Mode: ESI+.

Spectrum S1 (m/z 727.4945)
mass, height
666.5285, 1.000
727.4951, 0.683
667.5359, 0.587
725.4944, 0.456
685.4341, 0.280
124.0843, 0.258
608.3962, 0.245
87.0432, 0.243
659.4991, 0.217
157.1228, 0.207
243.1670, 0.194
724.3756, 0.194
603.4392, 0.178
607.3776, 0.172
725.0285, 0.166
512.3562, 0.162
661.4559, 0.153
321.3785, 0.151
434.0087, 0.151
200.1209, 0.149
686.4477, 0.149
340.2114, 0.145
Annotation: Fragments with one fitting formula: 157.1228 C9H17O2+, 87.0432 C4H7O2+. tR 695 s.

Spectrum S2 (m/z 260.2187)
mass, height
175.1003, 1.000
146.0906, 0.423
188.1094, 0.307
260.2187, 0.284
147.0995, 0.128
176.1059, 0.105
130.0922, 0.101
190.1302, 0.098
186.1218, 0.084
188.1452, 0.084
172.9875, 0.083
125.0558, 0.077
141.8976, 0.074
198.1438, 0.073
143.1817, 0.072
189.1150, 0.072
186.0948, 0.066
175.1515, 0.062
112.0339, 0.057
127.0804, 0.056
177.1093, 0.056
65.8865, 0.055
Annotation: Unassigned. tR 692 s.

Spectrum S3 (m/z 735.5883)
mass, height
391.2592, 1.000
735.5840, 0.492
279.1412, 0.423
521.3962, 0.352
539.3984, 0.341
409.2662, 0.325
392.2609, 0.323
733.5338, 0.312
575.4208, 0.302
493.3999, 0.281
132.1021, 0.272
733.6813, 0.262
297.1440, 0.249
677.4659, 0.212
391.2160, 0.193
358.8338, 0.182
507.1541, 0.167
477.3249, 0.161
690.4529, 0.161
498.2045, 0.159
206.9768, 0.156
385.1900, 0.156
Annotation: Candidate ion formulas, none certain: C43H79N2O7+ (score 0.19, explains 60%). tR 715 s.

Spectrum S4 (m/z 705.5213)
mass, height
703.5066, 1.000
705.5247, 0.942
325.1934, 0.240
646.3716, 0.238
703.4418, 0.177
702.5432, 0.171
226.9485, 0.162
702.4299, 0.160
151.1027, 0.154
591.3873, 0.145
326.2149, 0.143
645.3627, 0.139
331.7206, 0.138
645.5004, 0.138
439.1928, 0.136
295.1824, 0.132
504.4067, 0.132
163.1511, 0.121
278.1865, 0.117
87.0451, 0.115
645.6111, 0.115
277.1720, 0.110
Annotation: Precursor loses C2H4O2 to 645.5004. Fragments with one fitting formula: 87.0451 C4H7O2+. tR 750 s.

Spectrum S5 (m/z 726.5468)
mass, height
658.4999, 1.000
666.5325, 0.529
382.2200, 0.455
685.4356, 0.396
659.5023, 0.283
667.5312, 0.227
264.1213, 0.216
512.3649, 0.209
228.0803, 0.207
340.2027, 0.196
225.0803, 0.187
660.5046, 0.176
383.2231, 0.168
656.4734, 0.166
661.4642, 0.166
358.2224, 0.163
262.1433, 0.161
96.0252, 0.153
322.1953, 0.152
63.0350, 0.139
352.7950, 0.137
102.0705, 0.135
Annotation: Candidate ion formulas, none certain: C41H77NO7P+ (score 0.18, explains 86%). tR 691 s.

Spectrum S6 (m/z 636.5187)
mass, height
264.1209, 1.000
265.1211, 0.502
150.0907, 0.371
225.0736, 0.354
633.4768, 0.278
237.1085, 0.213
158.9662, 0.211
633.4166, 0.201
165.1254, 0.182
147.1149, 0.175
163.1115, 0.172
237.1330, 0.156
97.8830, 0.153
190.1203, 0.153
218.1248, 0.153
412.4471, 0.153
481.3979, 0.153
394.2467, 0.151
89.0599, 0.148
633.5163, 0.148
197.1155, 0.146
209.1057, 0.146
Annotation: Fragments with one fitting formula: 89.0599 C4H9O2+. tR 689 s.

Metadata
Sample origin: Pseudomonas aeruginosa
Instrument: maXis
Preparation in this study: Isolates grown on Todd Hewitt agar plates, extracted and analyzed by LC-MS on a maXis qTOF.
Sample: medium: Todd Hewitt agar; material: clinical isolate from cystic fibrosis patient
Title: CF Strains Todd Hewitt Agar
